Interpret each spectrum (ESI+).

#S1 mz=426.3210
strong (>30%): 89.0600 104.1071 [C5H14NO+] 133.0857
medium (5-30%): 184.0727 110.0713 210.1157 86.0965 [C5H12N+] 188.1030 70.0657 [C4H8N+] 166.0894 81.0340 [C5H5O+] 177.1117 60.0815 [C3H10N+] 81.0701 [C6H9+] 79.0544 [C6H7+] 382.2506 408.2018 316.3479 67.0548 [C5H7+] 120.0809 [C8H10N+] 324.9904
weak (<5%): 185.9853 102.0557 [C4H8NO2+] 194.0114
Interpretation: Best ion formula, uncertain: C24H44NO5+. Retention 3.9 min.

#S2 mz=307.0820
strong (>30%): 137.0457 [C4H9O5+ loss of C11H6O2]
medium (5-30%): 70.0921 289.0555 67.0548 [C5H7+] 120.0804 84.0813 117.0699 [C9H9+ loss of C6H6O7] 81.0703 [C6H9+] 69.0705 [C5H9+] 79.0549 [C6H7+] 109.0765 93.0702 [C7H9+] 184.0731 55.0551 [C4H7+] 271.0428 104.1071 202.9826 56.9654 297.0160 284.0902
weak (<5%): 105.0699 [C8H9+] 195.0780 209.7551 107.0855 [C8H11+ loss of C7H4O7] 70.9157
Interpretation: Best ion formula, uncertain: C15H15O7+. A better scan would help confirm this. Retention 4.0 min.

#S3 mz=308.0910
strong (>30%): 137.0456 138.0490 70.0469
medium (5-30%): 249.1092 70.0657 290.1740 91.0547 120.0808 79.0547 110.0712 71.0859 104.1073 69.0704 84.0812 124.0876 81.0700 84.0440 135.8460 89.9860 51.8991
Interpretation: Fragments with one fitting formula: 104.1073 C5H14NO+, 91.0547 C7H7+, 84.0812 C5H10N+, 81.0700 C6H9+, 79.0547 C6H7+, 71.0859 C5H11+, 70.0657 C4H8N+, 69.0704 C5H9+. Retention 3.9 min.

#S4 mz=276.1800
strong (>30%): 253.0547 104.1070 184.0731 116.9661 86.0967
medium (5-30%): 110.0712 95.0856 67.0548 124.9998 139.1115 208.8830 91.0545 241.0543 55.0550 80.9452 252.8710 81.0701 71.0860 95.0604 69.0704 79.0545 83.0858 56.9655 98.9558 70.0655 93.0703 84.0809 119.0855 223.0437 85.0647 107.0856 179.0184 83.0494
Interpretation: Fragments with one fitting formula: 107.0856 C8H11+, 104.1070 C5H14NO+, 95.0856 C7H11+, 95.0604 C5H7N2+, 93.0703 C7H9+, 91.0545 C7H7+, 86.0967 C5H12N+, 84.0809 C5H10N+, 83.0858 C6H11+, 81.0701 C6H9+, 79.0545 C6H7+, 71.0860 C5H11+, 70.0655 C4H8N+, 69.0704 C5H9+, 67.0548 C5H7+, 55.0550 C4H7+. Possible markers: 104.1070 (choline). Retention 3.9 min.

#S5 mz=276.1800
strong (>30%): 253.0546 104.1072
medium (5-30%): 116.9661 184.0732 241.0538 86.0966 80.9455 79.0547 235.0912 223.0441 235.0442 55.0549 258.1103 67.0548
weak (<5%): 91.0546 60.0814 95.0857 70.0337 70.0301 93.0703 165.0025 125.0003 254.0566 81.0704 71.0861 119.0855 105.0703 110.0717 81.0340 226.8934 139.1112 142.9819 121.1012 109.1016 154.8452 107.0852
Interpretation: Best ion formula, uncertain: C13H26NO5+. This spectrum alone may not be enough to confirm it. Some main peaks are unassigned, so the spectrum may be mixed. Retention 4.0 min.

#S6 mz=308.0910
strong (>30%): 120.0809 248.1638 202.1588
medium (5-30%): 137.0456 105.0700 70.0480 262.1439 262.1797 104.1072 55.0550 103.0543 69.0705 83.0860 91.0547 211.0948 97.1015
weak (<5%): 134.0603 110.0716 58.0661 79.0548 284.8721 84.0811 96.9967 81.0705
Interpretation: Fragments with one fitting formula: 120.0809 C8H10N+, 105.0700 C8H9+, 104.1072 C5H14NO+, 103.0543 C8H7+, 97.1015 C7H13+, 91.0547 C7H7+, 83.0860 C6H11+, 69.0705 C5H9+, 55.0550 C4H7+. Possible markers: 120.0809 (phenylalanine immonium). Retention 4.0 min.

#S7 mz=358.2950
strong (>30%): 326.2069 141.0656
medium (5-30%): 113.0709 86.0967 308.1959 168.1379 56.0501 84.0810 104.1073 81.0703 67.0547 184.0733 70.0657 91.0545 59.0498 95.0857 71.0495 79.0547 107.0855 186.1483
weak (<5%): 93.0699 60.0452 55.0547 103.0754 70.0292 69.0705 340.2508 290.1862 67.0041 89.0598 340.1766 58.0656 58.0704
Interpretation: Best ion formula, uncertain: C20H40NO4+. A better scan would help confirm this. Some main peaks are unassigned, so the spectrum may be mixed. Retention 4.0 min.

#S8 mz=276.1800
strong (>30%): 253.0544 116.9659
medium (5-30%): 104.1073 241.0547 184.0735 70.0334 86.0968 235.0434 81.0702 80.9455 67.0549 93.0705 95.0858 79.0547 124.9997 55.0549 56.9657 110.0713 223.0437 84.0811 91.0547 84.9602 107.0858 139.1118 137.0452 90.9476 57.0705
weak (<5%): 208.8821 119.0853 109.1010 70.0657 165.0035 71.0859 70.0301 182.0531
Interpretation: Best ion formula, uncertain: C13H26NO5+. This spectrum alone may not be enough to confirm it. Some main peaks are unassigned, so the spectrum may be mixed. Retention 4.0 min.

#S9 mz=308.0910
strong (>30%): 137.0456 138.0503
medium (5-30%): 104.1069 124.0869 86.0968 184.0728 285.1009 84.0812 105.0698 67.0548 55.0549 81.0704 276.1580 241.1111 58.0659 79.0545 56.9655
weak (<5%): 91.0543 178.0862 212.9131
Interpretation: Fragments with one fitting formula: 104.1069 C5H14NO+, 86.0968 C5H12N+, 84.0812 C5H10N+, 81.0704 C6H9+, 79.0545 C6H7+, 67.0548 C5H7+, 58.0659 C3H8N+, 55.0549 C4H7+. Tentative formulas, best first: C10H18N3O6S+ (77% of fragment height). Retention 3.9 min.

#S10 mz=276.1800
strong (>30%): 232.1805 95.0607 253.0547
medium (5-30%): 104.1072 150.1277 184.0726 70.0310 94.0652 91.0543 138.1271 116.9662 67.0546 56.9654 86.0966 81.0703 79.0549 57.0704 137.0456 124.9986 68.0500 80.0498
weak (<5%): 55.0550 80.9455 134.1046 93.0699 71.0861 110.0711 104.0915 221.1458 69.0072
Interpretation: Fragments with one fitting formula: 104.1072 C5H14NO+, 95.0607 C5H7N2+, 94.0652 C6H8N+, 91.0543 C7H7+, 86.0966 C5H12N+, 81.0703 C6H9+, 80.0498 C5H6N+, 79.0549 C6H7+, 68.0500 C4H6N+, 67.0546 C5H7+, 57.0704 C4H9+. Possible markers: 104.1072 (choline). Retention 3.9 min.

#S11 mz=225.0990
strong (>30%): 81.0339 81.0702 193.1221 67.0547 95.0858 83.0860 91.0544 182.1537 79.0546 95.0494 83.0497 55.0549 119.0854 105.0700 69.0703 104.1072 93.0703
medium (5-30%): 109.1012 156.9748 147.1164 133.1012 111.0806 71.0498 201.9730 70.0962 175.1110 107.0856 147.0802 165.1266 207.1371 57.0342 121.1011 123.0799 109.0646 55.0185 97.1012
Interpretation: Fragments with one fitting formula: 107.0856 C8H11+, 105.0700 C8H9+, 104.1072 C5H14NO+, 95.0858 C7H11+, 93.0703 C7H9+, 91.0544 C7H7+, 83.0860 C6H11+, 81.0702 C6H9+, 79.0546 C6H7+, 69.0703 C5H9+, 67.0547 C5H7+, 57.0342 C3H5O+, 55.0549 C4H7+, 55.0185 C3H3O+. Possible markers: 104.1072 (choline), 91.0544 (benzyl or tropylium). Retention 4.0 min.

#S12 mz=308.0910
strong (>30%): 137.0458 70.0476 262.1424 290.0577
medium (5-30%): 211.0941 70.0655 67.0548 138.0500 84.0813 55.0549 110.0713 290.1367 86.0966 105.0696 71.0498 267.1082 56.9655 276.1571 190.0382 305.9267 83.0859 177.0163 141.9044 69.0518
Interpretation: Fragments with one fitting formula: 86.0966 C5H12N+, 84.0813 C5H10N+, 83.0859 C6H11+, 70.0655 C4H8N+, 67.0548 C5H7+, 55.0549 C4H7+. Possible markers: 86.0966 (leucine or isoleucine immonium), 84.0813 (lysine or pipecolate immonium), 70.0655 (proline immonium). Retention 4.0 min.

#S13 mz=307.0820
strong (>30%): 137.0456 [C5H5N4O+ loss of C11H6O2]
medium (5-30%): 120.0807 86.0968 71.0861
weak (<5%): 67.0547 107.0854 79.0546 99.0442
Interpretation: Best ion formula, uncertain: C16H11N4O3+. This spectrum alone may not be enough to confirm it. Retention 3.9 min.

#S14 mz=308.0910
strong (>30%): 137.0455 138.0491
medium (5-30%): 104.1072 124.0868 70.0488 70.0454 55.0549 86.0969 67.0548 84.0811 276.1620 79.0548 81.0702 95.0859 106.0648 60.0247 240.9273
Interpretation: Fragments with one fitting formula: 104.1072 C5H14NO+, 95.0859 C7H11+, 86.0969 C5H12N+, 84.0811 C5H10N+, 81.0702 C6H9+, 79.0548 C6H7+, 67.0548 C5H7+, 55.0549 C4H7+. Possible markers: 104.1072 (choline). Tentative formulas, best first: C10H18N3O6S+ (76% of fragment height). Retention 3.9 min.

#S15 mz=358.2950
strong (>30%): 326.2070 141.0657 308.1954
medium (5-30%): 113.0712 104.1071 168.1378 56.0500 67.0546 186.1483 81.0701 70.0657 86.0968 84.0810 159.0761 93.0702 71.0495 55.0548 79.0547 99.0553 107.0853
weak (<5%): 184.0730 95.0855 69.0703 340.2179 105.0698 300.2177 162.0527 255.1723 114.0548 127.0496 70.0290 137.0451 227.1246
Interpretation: Best ion formula, uncertain: C20H40NO4+. A better scan would help confirm this. Some main peaks are unassigned, so the spectrum may be mixed. Retention 4.0 min.

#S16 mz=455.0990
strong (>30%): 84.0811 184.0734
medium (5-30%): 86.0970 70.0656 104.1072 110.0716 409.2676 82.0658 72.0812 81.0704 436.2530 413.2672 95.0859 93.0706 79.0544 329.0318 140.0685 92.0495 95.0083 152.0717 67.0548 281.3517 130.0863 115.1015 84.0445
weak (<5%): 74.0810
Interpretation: Fragments with one fitting formula: 104.1072 C5H14NO+, 95.0859 C7H11+, 93.0706 C7H9+, 92.0495 C6H6N+, 86.0970 C5H12N+, 84.0811 C5H10N+, 84.0445 C4H6NO+, 82.0658 C5H8N+, 81.0704 C6H9+, 79.0544 C6H7+, 72.0812 C4H10N+, 70.0656 C4H8N+, 67.0548 C5H7+. Possible markers: 84.0811 (lysine or pipecolate immonium), 70.0656 (proline immonium). Retention 3.9 min.

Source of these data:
Organism or sample type: Papio
MS platform: Q Exactive
Study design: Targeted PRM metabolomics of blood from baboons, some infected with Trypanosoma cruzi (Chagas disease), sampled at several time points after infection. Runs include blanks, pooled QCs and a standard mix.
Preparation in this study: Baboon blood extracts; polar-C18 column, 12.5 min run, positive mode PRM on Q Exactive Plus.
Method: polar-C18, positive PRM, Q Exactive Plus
Material: blood
Dataset: Massive UTEP BB Pos PRM 04192019
